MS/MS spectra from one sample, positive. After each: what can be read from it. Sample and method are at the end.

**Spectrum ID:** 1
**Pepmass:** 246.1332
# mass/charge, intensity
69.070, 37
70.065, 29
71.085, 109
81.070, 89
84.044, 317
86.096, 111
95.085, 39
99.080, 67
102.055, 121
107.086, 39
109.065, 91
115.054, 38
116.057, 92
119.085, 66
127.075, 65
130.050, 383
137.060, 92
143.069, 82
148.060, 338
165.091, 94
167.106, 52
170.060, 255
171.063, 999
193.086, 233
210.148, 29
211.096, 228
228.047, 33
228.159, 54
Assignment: Likely formula C11H19NO5 ([M+H]+, ion C11H20NO5+). Class: Carboxylic acids and derivatives. (p = 0.94). RT 266 s.
Peaks:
  m/z 211.096 C11H15O4+ (H2O + NH3 lost)
  m/z 193.086 C11H13O3+ (2 H2O + NH3 lost)
  m/z 167.106 C10H15O2+ (CH5NO3 lost)
  m/z 165.091 C10H13O2+ (CH7NO3 lost)
  m/z 148.060 C5H10NO4+ (C6H10O lost)
  m/z 137.060 C8H9O2+
  m/z 130.050 C5H8NO3+
  m/z 127.075 C7H11O2+
  m/z 119.085 C9H11+
  m/z 109.065 C7H9O+
  m/z 102.055 C4H8NO2+
  m/z 99.080 C6H11O+
  m/z 86.096 C5H12N+
  m/z 84.044 C4H6NO+
  m/z 81.070 C6H9+
  m/z 71.085 C5H11+
Possible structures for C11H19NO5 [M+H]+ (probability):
  30% Glu-C6:0, CCCCCC(=O)NC(CCC(=O)O)C(=O)O
  4% 2-(3-methylpentanoylamino)pentanedioic acid, CCC(C)CC(=O)NC(CCC(=O)O)C(=O)O
  66% something else

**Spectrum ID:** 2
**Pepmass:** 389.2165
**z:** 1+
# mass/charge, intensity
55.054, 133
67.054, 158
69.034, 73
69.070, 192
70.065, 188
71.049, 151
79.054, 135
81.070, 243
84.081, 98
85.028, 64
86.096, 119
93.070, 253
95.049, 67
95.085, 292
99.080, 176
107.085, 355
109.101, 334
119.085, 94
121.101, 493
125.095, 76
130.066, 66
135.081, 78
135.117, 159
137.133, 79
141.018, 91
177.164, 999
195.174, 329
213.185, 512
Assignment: Neutral losses: C6H8O6 to 213.185. Fragments with one fitting formula: 141.018 C6H5O4+, 137.133 C10H17+, 135.117 C10H15+, 135.081 C9H11O+, 121.101 C9H13+, 119.085 C9H11+, 109.101 C8H13+, 107.085 C8H11+, 99.080 C6H11O+, 95.085 C7H11+, 95.049 C6H7O+, 93.070 C7H9+, 86.096 C5H12N+, 85.028 C4H5O2+, 84.081 C5H10N+, 81.070 C6H9+, 79.054 C6H7+, 71.049 C4H7O+, 70.065 C4H8N+, 69.070 C5H9+, 69.034 C4H5O+, 67.054 C5H7+, 55.054 C4H7+. Often a marker: 70.065 (proline immonium); isomers are possible. No formula scored well. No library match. RT 270 s.

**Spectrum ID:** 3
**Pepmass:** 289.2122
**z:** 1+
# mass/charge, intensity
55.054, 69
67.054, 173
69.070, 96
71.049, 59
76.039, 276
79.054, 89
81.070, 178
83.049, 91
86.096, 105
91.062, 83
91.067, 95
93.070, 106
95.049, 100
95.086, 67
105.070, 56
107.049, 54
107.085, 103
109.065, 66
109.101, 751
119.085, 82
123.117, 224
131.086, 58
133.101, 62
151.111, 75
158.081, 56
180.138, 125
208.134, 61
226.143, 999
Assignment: Fragments with one fitting formula: 158.081 C7H12NO3+, 123.117 C9H15+, 109.101 C8H13+, 109.065 C7H9O+, 107.085 C8H11+, 95.086 C7H11+, 95.049 C6H7O+, 93.070 C7H9+, 86.096 C5H12N+, 83.049 C5H7O+, 81.070 C6H9+, 79.054 C6H7+, 76.039 C2H6NO2+, 71.049 C4H7O+, 69.070 C5H9+, 67.054 C5H7+, 55.054 C4H7+. Formula candidates: C14H29N2O4+, score 0.32. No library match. RT 258 s.

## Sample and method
Sample origin: Mus musculus
Acquired on: Q Exactive
Sample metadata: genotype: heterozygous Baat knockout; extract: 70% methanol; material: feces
Title: BAAT knockout mouse metabolome
Repository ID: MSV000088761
